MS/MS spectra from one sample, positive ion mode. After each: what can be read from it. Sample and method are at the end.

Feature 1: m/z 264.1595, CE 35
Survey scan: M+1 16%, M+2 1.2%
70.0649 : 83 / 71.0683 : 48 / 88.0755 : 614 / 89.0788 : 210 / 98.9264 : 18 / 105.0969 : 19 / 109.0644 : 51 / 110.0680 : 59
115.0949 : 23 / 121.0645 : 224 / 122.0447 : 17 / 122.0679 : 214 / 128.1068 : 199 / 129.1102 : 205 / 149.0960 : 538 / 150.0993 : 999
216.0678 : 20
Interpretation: Peaks explained: 149.0960 C10H13O+, 128.1068 C7H14NO+, 121.0645 C8H9O+, 109.0644 C7H9O+, 88.0755 C4H10NO+, 70.0649 C4H8N+. C15H22NO3+; most likely C15H21NO3 as [M+H]+. No structure assigned. Some main peaks are unassigned, so the spectrum may be mixed. RT = 2.1 min

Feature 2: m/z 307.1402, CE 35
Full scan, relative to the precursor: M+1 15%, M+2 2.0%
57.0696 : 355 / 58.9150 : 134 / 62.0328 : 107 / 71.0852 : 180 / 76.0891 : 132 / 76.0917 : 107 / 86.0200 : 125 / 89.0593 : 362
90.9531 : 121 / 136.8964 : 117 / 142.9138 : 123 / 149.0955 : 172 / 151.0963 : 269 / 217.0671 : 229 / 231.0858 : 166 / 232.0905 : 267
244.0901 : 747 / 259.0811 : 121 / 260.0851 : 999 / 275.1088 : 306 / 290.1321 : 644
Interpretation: The ion is C14H19N4O4+. A better scan would help confirm this. Some main peaks are unassigned, so the spectrum may be mixed. RT = 2.1 min

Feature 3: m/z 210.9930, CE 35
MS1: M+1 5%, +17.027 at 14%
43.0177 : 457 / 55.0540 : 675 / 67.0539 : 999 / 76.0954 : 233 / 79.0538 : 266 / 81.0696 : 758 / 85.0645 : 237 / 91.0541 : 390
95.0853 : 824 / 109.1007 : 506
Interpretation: No annotation. RT = 2.1 min

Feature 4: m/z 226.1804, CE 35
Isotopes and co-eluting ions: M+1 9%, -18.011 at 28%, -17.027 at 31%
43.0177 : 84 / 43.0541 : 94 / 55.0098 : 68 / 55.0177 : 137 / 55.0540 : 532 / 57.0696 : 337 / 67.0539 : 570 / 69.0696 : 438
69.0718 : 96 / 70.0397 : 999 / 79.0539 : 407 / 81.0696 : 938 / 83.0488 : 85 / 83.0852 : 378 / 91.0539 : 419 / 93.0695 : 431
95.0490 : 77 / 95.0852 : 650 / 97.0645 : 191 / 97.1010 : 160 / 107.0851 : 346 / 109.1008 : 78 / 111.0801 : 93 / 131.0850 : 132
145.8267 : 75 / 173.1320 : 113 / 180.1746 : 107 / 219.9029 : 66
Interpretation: Precursor loses CH2O2 to 180.1746. The ion is C13H24NO2+. Estimated probability 1.00. RT = 2.1 min

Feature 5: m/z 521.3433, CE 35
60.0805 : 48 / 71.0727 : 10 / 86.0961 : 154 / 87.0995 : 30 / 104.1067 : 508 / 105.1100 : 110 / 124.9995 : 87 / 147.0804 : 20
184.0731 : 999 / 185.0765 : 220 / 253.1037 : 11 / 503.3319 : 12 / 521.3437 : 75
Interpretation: Tentatively the lipid LPC 18:2 (C26H50NO7P, [M+H]+). What was isolated is the M+1 isotope of that ion. Estimated probability 0.54. RT = 2.1 min

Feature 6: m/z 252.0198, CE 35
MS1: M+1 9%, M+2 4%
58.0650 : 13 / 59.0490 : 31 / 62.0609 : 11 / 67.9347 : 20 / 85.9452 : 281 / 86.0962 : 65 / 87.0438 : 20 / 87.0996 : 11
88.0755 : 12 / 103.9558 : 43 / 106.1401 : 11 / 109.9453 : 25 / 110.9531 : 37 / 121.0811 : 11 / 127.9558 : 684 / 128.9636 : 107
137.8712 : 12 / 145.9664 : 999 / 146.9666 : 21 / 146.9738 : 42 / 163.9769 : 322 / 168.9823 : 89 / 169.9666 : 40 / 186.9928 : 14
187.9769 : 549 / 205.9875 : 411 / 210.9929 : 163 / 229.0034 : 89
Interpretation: Likely inorganic or metal-containing ion. Estimated probability 0.80. RT = 2.2 min

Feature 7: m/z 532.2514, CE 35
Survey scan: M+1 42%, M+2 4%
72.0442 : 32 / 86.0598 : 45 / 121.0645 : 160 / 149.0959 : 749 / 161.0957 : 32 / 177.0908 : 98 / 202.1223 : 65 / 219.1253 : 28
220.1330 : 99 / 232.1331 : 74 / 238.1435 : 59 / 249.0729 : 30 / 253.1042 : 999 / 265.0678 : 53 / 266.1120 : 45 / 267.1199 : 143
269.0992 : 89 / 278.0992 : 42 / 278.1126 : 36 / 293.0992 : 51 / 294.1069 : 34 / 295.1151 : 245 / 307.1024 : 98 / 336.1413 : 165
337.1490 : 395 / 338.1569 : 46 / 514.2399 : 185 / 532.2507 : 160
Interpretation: Precursor loses H2O to 514.2399. Small ions: 149.0959 C10H13O+, 121.0645 C8H9O+. Candidate ion formulas, none certain: C26H39NNaO9+ (100% of fragment height). The first would be C26H39NO9 as [M+Na]+. RT = 2.2 min

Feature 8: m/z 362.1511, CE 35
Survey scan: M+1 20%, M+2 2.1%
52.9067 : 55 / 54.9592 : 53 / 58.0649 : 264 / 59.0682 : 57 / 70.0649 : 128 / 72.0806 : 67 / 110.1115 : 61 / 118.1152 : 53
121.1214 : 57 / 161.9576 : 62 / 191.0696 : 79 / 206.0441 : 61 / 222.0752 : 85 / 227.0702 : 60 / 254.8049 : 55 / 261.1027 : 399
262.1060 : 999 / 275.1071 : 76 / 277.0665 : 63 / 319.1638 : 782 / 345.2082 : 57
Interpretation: [M+H]+ of C18H20FN3O4; best candidate, uncertain: Levofloxacin, CC1COc2c(N3CCN(C)CC3)c(F)cc3c(=O)c(C(=O)O)cn1c23. Estimated probability 0.55. RT = 2.2 min.
Ranked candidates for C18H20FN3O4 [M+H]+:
  0.55 Levofloxacin, CC1COc2c(N3CCN(C)CC3)c(F)cc3c(=O)c(C(=O)O)cn1c23
  0.03 CC1COc2c(N3CCN(C)CC3)c(F)cn3c(=O)c(C(=O)O)cc1c23
  0.42 other

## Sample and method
Organism or sample type: Homo sapiens
Acquired on: Thermo Orbitrap Fusion Lumos Tribrid
Sample: time: day 28 after CAR T infusion; clinical group: leukemia, short-term responder to CD19 CAR T therapy; method: HILIC positive; treatment: CD19 CAR T cell therapy; material: bone marrow serum; sample source: Bone marrow serum
Dataset: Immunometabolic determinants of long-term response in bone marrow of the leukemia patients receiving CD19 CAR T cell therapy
